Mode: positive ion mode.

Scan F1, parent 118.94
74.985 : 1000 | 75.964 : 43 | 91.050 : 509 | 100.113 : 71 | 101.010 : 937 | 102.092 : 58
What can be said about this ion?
Likely inorganic or metal-containing ion. A better scan would help confirm this. (p = 0.78). It comes off at 370 s.

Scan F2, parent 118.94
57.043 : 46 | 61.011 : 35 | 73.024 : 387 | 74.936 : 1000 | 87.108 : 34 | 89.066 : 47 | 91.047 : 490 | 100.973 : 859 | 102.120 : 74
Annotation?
Likely inorganic or metal-containing ion. A better scan would help confirm this. (p = 0.78). It comes off at 371 s.

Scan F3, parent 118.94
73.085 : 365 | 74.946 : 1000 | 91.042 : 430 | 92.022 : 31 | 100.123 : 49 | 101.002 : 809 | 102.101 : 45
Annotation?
Likely inorganic or metal-containing ion. A better scan would help confirm this. (p = 0.78). It comes off at 372 s.

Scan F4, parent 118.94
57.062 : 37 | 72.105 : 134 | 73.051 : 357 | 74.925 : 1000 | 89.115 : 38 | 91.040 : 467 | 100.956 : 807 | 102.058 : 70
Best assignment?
Likely inorganic or metal-containing ion. A better scan would help confirm this. (p = 0.78). It comes off at 374 s.

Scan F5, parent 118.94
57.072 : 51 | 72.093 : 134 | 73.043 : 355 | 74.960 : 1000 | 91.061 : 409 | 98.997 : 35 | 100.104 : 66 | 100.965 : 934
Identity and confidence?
Likely inorganic or metal-containing ion. A better scan would help confirm this. (p = 0.78). It comes off at 375 s.

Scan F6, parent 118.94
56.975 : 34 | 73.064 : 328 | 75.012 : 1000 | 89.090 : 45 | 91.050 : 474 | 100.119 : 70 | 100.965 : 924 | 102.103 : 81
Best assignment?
Likely inorganic or metal-containing ion. A better scan would help confirm this. (p = 0.78). It comes off at 376 s.

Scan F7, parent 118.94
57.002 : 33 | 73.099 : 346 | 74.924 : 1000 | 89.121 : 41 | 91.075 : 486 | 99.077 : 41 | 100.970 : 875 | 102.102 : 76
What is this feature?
Likely inorganic or metal-containing ion. A better scan would help confirm this. (p = 0.78). It comes off at 377 s.

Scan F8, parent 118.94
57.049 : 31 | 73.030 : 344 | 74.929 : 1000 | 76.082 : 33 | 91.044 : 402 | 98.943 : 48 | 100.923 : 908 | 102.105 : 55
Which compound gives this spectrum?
Likely inorganic or metal-containing ion. A better scan would help confirm this. (p = 0.78). It comes off at 378 s.

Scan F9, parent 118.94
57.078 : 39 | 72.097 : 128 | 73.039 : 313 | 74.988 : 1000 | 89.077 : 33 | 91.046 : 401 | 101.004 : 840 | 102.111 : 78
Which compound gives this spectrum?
Likely inorganic or metal-containing ion. A better scan would help confirm this. (p = 0.78). It comes off at 379 s.

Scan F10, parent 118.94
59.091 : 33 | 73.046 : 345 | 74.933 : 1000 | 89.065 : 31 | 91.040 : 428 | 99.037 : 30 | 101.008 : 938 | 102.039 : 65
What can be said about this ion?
Likely inorganic or metal-containing ion. A better scan would help confirm this. (p = 0.78). It comes off at 380 s.

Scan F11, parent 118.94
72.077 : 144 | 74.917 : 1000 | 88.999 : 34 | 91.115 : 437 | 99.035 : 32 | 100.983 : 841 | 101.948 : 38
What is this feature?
Likely inorganic or metal-containing ion. A better scan would help confirm this. (p = 0.78). It comes off at 381 s.

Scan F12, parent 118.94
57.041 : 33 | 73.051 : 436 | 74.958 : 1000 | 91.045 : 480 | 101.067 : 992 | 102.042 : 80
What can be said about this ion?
Likely inorganic or metal-containing ion. A better scan would help confirm this. (p = 0.78). It comes off at 382 s.

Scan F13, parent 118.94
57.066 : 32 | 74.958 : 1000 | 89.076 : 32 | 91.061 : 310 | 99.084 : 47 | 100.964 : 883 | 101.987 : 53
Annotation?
Likely inorganic or metal-containing ion. A better scan would help confirm this. (p = 0.78). It comes off at 384 s.

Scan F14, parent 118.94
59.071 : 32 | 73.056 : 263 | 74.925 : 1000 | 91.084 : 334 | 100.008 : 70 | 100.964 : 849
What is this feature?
Likely inorganic or metal-containing ion. A better scan would help confirm this. (p = 0.78). It comes off at 385 s.

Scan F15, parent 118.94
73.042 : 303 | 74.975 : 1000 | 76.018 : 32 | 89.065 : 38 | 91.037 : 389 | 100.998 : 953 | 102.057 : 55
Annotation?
Likely inorganic or metal-containing ion. A better scan would help confirm this. (p = 0.78). It comes off at 386 s.

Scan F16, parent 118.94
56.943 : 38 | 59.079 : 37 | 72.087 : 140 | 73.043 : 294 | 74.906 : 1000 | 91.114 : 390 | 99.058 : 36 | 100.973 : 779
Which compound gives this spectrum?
Likely inorganic or metal-containing ion. A better scan would help confirm this. (p = 0.78). It comes off at 387 s.

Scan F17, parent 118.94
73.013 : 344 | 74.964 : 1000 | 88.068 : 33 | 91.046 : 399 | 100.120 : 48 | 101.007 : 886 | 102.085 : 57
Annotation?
Likely inorganic or metal-containing ion. A better scan would help confirm this. (p = 0.78). It comes off at 388 s.

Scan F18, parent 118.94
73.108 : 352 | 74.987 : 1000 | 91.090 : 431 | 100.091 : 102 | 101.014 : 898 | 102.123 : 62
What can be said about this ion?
Likely inorganic or metal-containing ion. A better scan would help confirm this. (p = 0.78). It comes off at 389 s.

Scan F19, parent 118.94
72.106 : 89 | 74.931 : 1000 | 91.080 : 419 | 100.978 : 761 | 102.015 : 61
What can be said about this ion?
Likely inorganic or metal-containing ion. A better scan would help confirm this. (p = 0.78). It comes off at 390 s.

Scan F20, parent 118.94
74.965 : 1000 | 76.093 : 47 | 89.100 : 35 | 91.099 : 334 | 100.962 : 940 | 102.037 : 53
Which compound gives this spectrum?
Likely inorganic or metal-containing ion. (p = 0.80). It comes off at 391 s.

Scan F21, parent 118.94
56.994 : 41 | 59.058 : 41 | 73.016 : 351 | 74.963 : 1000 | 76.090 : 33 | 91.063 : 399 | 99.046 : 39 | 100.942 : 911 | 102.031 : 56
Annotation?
Likely inorganic or metal-containing ion. A better scan would help confirm this. (p = 0.78). It comes off at 392 s.

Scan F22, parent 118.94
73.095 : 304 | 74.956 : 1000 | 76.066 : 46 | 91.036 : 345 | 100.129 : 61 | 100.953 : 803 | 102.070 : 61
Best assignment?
Likely inorganic or metal-containing ion. A better scan would help confirm this. (p = 0.78). It comes off at 393 s.

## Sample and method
MS platform: LTQ Orbitrap Velos (Thermo Scientific)
Run type: pooled QC
Project: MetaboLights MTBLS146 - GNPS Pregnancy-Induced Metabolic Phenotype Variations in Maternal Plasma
